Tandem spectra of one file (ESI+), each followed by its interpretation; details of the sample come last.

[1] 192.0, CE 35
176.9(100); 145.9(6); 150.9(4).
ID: Reads as inorganic or metal-containing ion. Confidence 0.65. It comes off at 664 s.

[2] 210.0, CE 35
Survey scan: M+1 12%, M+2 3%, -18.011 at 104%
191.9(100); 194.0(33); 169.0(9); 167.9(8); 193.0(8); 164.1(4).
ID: Reads as inorganic or metal-containing ion. This scan alone may not settle the call. Confidence 0.78. It comes off at 667 s.

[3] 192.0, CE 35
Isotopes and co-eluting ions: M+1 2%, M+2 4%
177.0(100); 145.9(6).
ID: Reads as inorganic or metal-containing ion. Confidence 0.65. It comes off at 674 s.

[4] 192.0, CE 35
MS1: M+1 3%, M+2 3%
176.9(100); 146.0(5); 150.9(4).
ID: Reads as inorganic or metal-containing ion. This scan alone may not settle the call. Confidence 0.78. It comes off at 671 s.

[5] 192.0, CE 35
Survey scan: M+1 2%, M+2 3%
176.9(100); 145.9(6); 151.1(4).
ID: Reads as inorganic or metal-containing ion. This scan alone may not settle the call. Confidence 0.78. It comes off at 656 s.

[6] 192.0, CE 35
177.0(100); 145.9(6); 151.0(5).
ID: Reads as inorganic or metal-containing ion. Confidence 0.65. It comes off at 666 s.

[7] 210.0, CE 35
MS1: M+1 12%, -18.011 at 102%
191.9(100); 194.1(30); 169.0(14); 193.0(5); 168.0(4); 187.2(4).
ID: Reads as inorganic or metal-containing ion. This scan alone may not settle the call. Confidence 0.78. It comes off at 665 s.

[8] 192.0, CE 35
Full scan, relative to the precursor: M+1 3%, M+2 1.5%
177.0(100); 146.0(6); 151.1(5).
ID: Reads as inorganic or metal-containing ion. Confidence 0.65. It comes off at 669 s.

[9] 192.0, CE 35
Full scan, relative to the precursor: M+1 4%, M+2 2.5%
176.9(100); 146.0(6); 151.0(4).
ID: Reads as inorganic or metal-containing ion. This scan alone may not settle the call. Confidence 0.78. It comes off at 651 s.

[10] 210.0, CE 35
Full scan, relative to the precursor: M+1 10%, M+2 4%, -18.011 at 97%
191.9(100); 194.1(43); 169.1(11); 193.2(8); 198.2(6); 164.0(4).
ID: Reads as inorganic or metal-containing ion. This scan alone may not settle the call. Confidence 0.78. It comes off at 661 s.

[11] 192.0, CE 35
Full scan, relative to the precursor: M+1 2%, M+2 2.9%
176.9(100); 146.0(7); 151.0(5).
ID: Reads as inorganic or metal-containing ion. This scan alone may not settle the call. Confidence 0.78. It comes off at 653 s.

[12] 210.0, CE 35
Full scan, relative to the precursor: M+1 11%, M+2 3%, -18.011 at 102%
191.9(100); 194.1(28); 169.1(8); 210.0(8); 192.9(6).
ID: Reads as inorganic or metal-containing ion. This scan alone may not settle the call. Confidence 0.78. It comes off at 674 s.

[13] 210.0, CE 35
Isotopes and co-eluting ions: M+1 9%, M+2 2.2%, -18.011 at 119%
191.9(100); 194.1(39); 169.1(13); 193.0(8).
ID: Reads as inorganic or metal-containing ion. This scan alone may not settle the call. Confidence 0.78. It comes off at 669 s.

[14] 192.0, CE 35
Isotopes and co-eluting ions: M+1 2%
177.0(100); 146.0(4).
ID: Reads as inorganic or metal-containing ion. This scan alone may not settle the call. Confidence 0.78. It comes off at 661 s.

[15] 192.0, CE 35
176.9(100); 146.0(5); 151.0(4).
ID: Reads as inorganic or metal-containing ion. Confidence 0.65. It comes off at 659 s.

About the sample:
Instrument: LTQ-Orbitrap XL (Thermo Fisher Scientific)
This injection: a blank or control run
Project: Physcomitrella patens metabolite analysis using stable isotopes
